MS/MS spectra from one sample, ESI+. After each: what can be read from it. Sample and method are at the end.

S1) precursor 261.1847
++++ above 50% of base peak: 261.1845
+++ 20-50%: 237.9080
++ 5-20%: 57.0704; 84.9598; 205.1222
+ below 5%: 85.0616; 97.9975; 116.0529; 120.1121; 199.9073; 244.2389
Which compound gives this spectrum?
Best ion formula, uncertain: C17H25O2+. A better scan would help confirm this. Retention 0.1 min.

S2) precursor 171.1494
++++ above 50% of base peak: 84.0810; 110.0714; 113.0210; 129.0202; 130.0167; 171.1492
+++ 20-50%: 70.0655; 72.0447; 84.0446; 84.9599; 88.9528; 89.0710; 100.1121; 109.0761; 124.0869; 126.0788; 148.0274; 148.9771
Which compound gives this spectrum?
Best ion formula, uncertain: C9H19N2O+. A better scan would help confirm this. Retention 0.2 min.

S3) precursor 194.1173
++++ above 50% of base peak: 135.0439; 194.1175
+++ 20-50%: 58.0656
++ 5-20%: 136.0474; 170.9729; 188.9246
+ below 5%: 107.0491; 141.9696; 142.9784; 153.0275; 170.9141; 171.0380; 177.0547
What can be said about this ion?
The ion is C11H16NO2+. A better scan would help confirm this. (p = 0.98). Retention 0.0 min.
Fragment ions: 58.0656 C3H8N+; 107.0491 C7H7O+ (loss of C4H9NO); 135.0439 C8H7O2+ (loss of C3H9N); 194.1175 precursor
Candidates for C11H16NO2 [M]+, with the chance of each: (4-carboxyphenyl)methyl-trimethylazanium, C[N+](C)(C)Cc1ccc(C(=O)O)cc1 30%; (3-carboxyphenyl)methyl-trimethylazanium, C[N+](C)(C)Cc1cccc(C(=O)O)c1 3%; none of these 67%

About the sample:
Sample origin: Mus musculus
Instrument: Q Exactive
Study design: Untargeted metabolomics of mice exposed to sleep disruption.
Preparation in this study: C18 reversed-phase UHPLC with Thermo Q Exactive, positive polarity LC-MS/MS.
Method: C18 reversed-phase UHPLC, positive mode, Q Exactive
Strain: C57BL/6N
Treatment: sleep disruption (group not specified)
Title: ONR MouseStudy
